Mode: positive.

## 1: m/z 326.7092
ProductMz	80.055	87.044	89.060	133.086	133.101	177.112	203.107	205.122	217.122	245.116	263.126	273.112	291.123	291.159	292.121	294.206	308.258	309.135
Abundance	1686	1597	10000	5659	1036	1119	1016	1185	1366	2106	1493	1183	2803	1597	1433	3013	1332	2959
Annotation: Low-mass fragments fit 89.060 C4H9O2+, 87.044 C4H7O2+. Possible markers: 89.060 (polyethylene glycol unit). No confident formula. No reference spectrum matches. Elutes at 283 s.

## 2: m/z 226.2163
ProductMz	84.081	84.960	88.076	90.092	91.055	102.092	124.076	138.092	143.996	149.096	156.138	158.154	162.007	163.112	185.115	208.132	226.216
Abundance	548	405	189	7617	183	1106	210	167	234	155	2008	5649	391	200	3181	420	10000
ion	C5H10N+	-	-	C4H12NO+	-	C5H12NO+	-	-	-	-	C9H18NO+	C9H20NO+	-	-	-	-	precursor
Annotation: Ion C14H28NO+, likely [M+H]+ of C14H27NO; structure open. Estimated probability 0.79. Elutes at 286 s.

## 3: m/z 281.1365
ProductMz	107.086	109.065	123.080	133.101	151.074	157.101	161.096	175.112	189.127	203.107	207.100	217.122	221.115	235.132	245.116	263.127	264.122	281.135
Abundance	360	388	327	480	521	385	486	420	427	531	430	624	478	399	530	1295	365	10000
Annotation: Mass differences fit H2O to 263.127, 2 H2O to 245.116, CH2O2 to 235.132, CH2O2 + H2O to 217.122. Low-mass fragments fit 133.101 C10H13+, 109.065 C7H9O+, 107.086 C8H11+. No confident formula. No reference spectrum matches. Elutes at 291 s.

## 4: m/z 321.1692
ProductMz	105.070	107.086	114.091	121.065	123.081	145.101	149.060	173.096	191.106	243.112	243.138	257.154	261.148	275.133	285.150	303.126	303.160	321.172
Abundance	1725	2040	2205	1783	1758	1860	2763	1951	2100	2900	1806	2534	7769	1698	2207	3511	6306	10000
ion	C8H9+	C8H11+	-	C8H9O+	C8H11O+	C11H13+	C9H9O2+	C12H13O+	-	-	C16H19O2+	C17H21O2+	-	-	C18H21O3+	-	C18H23O4+	precursor
Annotation: Ion formula C18H25O5+; adduct and structure open. Estimated probability 1.00. Elutes at 294 s.

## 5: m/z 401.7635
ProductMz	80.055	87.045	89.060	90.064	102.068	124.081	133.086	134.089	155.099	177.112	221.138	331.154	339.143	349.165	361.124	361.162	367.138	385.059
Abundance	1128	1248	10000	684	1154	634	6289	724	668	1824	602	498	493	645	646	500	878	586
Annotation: Low-mass fragments fit 133.086 C6H13O3+, 89.060 C4H9O2+, 87.045 C4H7O2+. Possible markers: 133.086 (polyethylene glycol unit), 89.060 (polyethylene glycol unit). No confident formula. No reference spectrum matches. Elutes at 305 s.

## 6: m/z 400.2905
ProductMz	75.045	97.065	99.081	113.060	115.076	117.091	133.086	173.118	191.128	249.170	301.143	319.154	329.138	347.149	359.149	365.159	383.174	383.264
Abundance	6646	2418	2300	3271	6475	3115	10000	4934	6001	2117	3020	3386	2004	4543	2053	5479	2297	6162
ion	C3H7O2+	C6H9O+	C6H11O+	C6H9O2+	C6H11O2+	C6H13O2+	C6H13O3+	C9H17O3+	C9H19O4+	-	-	-	-	-	-	-	-	C18H39O8+
Annotation: Tentatively CC(O)COC(C)COCC(COCC(C)OC(C)CO)OCC(C)O or a related isomer (C18H38O8, [M+NH4]+). Estimated probability 0.51. Elutes at 307 s.

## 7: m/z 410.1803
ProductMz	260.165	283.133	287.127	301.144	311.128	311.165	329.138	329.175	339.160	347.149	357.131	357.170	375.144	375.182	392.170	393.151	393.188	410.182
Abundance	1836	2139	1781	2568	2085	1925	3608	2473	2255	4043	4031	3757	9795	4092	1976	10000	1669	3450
ion	C16H22NO2+	C18H19O3+	-	C18H21O4+	C19H19O4+	-	C19H21O5+	-	-	C19H23O6+	-	-	C20H23O7+	-	-	-	-	precursor
Annotation: Ion C20H28NO8+, likely [M+NH4]+ of C20H24O8; structure open. Estimated probability 0.93. Elutes at 308 s.

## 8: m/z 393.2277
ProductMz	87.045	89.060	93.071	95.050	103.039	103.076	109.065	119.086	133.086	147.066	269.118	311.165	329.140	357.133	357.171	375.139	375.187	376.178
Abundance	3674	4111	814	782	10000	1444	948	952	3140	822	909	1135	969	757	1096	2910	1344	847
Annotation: Low-mass fragments fit 147.066 C6H11O4+, 133.086 C6H13O3+, 119.086 C9H11+, 109.065 C7H9O+, 103.076 C5H11O2+, 103.039 C4H7O3+, 95.050 C6H7O+, 93.071 C7H9+, 89.060 C4H9O2+, 87.045 C4H7O2+. Possible markers: 133.086 (polyethylene glycol unit), 89.060 (polyethylene glycol unit). Candidate ion formulas, none certain: C22H33O6+ 0.35. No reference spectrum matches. Elutes at 308 s.

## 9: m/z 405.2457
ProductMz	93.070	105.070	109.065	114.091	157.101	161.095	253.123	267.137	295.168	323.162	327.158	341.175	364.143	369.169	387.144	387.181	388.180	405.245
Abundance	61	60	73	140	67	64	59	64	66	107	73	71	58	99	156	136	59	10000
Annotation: Ion formula probably C18H38NaO8+. This ion alone may not settle the call. Elutes at 316 s.

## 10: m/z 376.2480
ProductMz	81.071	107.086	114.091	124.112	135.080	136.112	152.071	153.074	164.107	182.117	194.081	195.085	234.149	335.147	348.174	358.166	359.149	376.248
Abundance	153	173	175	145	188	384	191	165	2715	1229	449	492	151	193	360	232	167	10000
ion	C6H9+	C8H11+	C6H12NO+	C8H14N+	C9H11O+	C9H14N+	C8H10NO2+	-	C10H14NO+	C10H16NO2+	C10H12NO3+	-	C14H20NO2+	-	-	-	-	precursor
Annotation: Ion C22H34NO4+, likely [M+H]+ of C22H33NO4; structure open. Estimated probability 0.72. Elutes at 317 s.

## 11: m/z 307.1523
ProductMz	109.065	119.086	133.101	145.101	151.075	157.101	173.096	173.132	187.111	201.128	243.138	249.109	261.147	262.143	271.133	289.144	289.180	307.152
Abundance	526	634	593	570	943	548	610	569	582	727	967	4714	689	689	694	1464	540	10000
ion	C7H9O+	C9H11+	C10H13+	C11H13+	C9H11O2+	C12H13+	C12H13O+	C13H17+	-	C14H17O+	-	C12H18NaO4+	C14H22NaO3+	-	-	-	-	precursor
Annotation: Ion C15H24NaO5+, likely [M+Na]+ of C15H24O5; structure open. Estimated probability 0.71. Elutes at 319 s.

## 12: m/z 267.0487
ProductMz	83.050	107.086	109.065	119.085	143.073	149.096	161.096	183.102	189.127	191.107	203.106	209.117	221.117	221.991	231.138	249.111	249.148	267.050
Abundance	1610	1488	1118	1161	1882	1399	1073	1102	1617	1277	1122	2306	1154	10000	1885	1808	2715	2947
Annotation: Ion C12H16BrN2+, likely [M+H]+ of C12H15BrN2; structure open. Elutes at 320 s.

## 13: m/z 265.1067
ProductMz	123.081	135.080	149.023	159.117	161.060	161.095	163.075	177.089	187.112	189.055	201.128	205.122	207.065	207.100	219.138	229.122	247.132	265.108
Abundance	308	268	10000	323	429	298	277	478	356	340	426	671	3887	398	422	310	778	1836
ion	-	-	C8H5O3+	-	C10H9O2+	-	-	-	-	-	-	-	C11H11O4+	-	-	-	-	precursor
Annotation: Ion C14H17O5+, likely [M+H]+ of C14H16O5; structure open. Estimated probability 0.88. Elutes at 321 s.

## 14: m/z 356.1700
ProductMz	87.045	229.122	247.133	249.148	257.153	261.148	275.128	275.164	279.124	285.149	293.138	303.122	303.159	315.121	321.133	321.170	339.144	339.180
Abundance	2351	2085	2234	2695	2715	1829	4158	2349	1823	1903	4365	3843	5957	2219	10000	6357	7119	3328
ion	C4H7O2+	C15H17O2+	C15H19O3+	C15H21O3+	-	-	C16H19O4+	-	C15H19O5+	-	C16H21O5+	-	-	-	-	-	C17H23O7+	-
Annotation: Ion C17H26NO7+, likely [M+NH4]+ of C17H22O7; structure open. Estimated probability 0.94. Elutes at 328 s.

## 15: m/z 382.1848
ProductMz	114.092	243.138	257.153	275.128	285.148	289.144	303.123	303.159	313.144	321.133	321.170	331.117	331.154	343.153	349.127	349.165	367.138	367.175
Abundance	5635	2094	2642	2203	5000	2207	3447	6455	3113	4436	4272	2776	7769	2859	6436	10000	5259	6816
ion	-	C16H19O2+	C17H21O2+	C16H19O4+	C18H21O3+	C17H21O4+	C17H19O5+	C18H23O4+	-	C17H21O6+	C18H25O5+	-	-	-	-	-	-	-
Annotation: Ion formula probably C19H28NO7+. Estimated probability 0.69. Elutes at 330 s.

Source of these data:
Source given for the study: environmental samples
Instrument: Q Exactive
Preparation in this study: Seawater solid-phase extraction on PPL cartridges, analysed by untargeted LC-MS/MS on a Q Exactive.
Extract: PPL solid-phase extraction
Material: coastal sea water DOM
Study: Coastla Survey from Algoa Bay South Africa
Tags: DOM, South Africa, Algoa Bay, Environmental Metabolomics, NTS
